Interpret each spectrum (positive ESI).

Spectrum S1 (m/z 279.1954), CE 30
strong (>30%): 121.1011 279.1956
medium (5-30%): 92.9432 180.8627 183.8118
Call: Ion formula probably C17H27O3+. A better scan would help confirm this. The spectrum may be mixed. It comes off at 1.0 min.

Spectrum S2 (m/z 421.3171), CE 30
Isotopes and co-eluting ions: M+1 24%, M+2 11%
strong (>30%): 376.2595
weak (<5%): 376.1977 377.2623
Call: Ion formula probably C23H41N4O3+. Estimated probability 0.66. It comes off at 1.0 min.
Peaks:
- 376.2595 = C21H34N3O3+

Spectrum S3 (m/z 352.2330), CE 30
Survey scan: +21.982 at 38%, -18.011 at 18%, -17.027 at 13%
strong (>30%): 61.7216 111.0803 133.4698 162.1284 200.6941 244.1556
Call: The ion is C16H34NO7+. A better scan would help confirm this. Much of the strong signal is not assigned to this ion. It comes off at 1.0 min.

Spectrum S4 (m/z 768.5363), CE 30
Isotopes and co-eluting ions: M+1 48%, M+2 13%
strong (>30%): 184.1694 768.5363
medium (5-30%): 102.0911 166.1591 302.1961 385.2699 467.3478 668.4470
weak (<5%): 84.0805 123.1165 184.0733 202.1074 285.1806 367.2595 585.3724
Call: Ion formula probably C42H70N7O6+. This ion alone may not settle the call. Estimated probability 0.64. It comes off at 1.0 min.
Peaks:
- 768.5363 = C42H70N7O6+ (precursor)
- 668.4470 = C36H58N7O5+
- 285.1806 = C14H25N2O4+
- 184.1694 = C11H22NO+
- 166.1591 = C11H20N+
- 123.1165 = C9H15+
- 102.0911 = C5H12NO+
- 84.0805 = C5H10N+

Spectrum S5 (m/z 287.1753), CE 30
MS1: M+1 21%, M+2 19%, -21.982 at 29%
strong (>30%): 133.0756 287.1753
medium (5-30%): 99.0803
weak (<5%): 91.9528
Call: Ion formula probably C17H23N2O2+. Estimated probability 0.59. It comes off at 1.0 min.
Peaks:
- 287.1753 = C17H23N2O2+ (precursor)
- 133.0756 = C8H9N2+
- 99.0803 = C6H11O+
Candidates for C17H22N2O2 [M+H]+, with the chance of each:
- Cc1nc2ccccc2n1CC1COC2(CCCCC2)O1 (in silico) 0.16
- other 0.84

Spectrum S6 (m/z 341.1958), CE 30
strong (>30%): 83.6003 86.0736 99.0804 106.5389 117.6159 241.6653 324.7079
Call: Ion formula probably C18H29O6+. A better scan would help confirm this. Much of the strong signal is not assigned to this ion. The spectrum may be mixed. It comes off at 1.0 min.

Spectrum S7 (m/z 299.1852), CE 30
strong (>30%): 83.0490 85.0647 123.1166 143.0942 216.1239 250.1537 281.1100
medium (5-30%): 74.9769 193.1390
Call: Ion formula probably C16H27O5+. This ion alone may not settle the call. Much of the strong signal is not assigned to this ion. The spectrum may be mixed. It comes off at 1.0 min.

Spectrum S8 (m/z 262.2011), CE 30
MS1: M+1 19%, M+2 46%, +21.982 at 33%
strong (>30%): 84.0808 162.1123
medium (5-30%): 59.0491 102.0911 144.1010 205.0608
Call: Ion formula probably C13H28NO4+. Estimated probability 0.81. It comes off at 1.0 min.
Peaks:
- 162.1123 = C7H16NO3+
- 144.1010 = C7H14NO2+
- 102.0911 = C5H12NO+
- 84.0808 = C5H10N+
- 59.0491 = C3H7O+

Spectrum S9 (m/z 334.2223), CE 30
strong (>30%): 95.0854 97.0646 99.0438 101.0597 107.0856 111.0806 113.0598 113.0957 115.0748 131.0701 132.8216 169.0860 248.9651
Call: C16H32NO6+; most likely C16H28O6 as [M+NH4]+. No structure assigned. Estimated probability 0.74. The spectrum may be mixed. It comes off at 1.0 min.
Peaks:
- 169.0860 = C9H13O3+
- 131.0701 = C6H11O3+
- 115.0748 = C6H11O2+
- 113.0957 = C7H13O+
- 113.0598 = C6H9O2+
- 111.0806 = C7H11O+
- 107.0856 = C8H11+
- 101.0597 = C5H9O2+
- 99.0438 = C5H7O2+
- 97.0646 = C6H9O+
- 95.0854 = C7H11+

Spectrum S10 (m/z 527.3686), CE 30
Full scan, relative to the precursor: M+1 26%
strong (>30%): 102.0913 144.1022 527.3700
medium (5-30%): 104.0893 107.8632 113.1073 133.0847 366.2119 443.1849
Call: Ion formula probably C28H51N2O7+. Estimated probability 0.67. It comes off at 1.0 min.
Peaks:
- 527.3700 = C28H51N2O7+ (precursor)
- 144.1022 = C7H14NO2+
- 113.1073 = C6H13N2+
- 102.0913 = C5H12NO+

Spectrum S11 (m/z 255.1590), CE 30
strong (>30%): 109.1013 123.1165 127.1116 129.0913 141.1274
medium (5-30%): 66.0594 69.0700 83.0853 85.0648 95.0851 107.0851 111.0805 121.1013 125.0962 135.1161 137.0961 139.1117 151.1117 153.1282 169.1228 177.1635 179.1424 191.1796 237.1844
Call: C14H23O4+; most likely C14H22O4 as [M+H]+. No structure assigned. Estimated probability 0.85. The spectrum may be mixed. It comes off at 1.0 min.
Peaks:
- 179.1424 = C12H19O+
- 177.1635 = C13H21+
- 169.1228 = C10H17O2+
- 151.1117 = C10H15O+
- 141.1274 = C9H17O+
- 139.1117 = C9H15O+
- 137.0961 = C9H13O+
- 135.1161 = C10H15+
- 129.0913 = C7H13O2+
- 127.1116 = C8H15O+
- 125.0962 = C8H13O+
- 123.1165 = C9H15+
- 121.1013 = C9H13+
- 111.0805 = C7H11O+
- 109.1013 = C8H13+
- 107.0851 = C8H11+
- 95.0851 = C7H11+
- 85.0648 = C5H9O+
- 83.0853 = C6H11+
- 69.0700 = C5H9+

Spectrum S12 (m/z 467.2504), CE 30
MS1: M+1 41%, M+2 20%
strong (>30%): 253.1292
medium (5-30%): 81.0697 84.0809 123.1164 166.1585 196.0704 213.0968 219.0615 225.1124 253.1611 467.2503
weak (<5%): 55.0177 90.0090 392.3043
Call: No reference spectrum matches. Formula: undetermined. Low-mass fragments fit 166.1585 C11H20N+, 123.1164 C9H15+, 84.0809 C5H10N+, 81.0697 C6H9+. It comes off at 1.0 min.

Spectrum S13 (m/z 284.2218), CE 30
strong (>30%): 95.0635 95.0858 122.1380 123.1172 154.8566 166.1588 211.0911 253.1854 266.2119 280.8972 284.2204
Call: Ion formula probably C16H30NO3+. The spectrum may be mixed. It comes off at 1.0 min.

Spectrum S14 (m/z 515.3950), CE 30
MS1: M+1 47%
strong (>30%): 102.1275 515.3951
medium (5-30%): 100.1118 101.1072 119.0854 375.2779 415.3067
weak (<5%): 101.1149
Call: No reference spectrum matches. Tentative formulas, best first: C30H51N4O3+ (73% of fragment height). Top candidate: [M+H]+ of C30H50N4O3. Under C30H51N4O3+: main product ions: 415.3067 C24H39N4O2+, 119.0854 C9H11+, 102.1275 C6H16N+, 101.1072 C5H13N2+, 100.1118 C6H14N+. It comes off at 1.0 min.

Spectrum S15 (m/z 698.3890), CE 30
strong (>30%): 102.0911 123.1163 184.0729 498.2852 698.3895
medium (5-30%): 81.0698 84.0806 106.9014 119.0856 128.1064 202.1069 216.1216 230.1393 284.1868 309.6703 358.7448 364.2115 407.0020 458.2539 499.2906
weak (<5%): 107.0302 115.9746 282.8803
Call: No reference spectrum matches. Formula: undetermined. Low-mass fragments fit 128.1064 C7H14NO+, 123.1163 C9H15+, 119.0856 C9H11+, 102.0911 C5H12NO+, 84.0806 C5H10N+, 81.0698 C6H9+. It comes off at 1.0 min.

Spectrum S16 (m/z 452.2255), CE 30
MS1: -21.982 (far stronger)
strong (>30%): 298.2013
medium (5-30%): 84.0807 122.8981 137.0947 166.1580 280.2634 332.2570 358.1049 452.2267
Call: C21H35NNaO8+; most likely C21H35NO8 as [M+Na]+. No structure assigned. Estimated probability 0.75. It comes off at 1.0 min.
Peaks:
- 452.2267 = C21H35NNaO8+ (precursor)
- 298.2013 = C16H28NO4+
- 280.2634 = C18H34NO+
- 166.1580 = C11H20N+
- 84.0807 = C5H10N+
Candidates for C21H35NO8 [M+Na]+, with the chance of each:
- COC(=O)CCC(=O)OCCN1C(C)(C)CC(OC(=O)CCC(=O)OC)CC1(C)C 0.52
- other 0.48

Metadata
MS platform: Thermo Orbitrap ID-X Tribrid
Run type: pooled QC
Method: positive mode lipidomics, C18
Run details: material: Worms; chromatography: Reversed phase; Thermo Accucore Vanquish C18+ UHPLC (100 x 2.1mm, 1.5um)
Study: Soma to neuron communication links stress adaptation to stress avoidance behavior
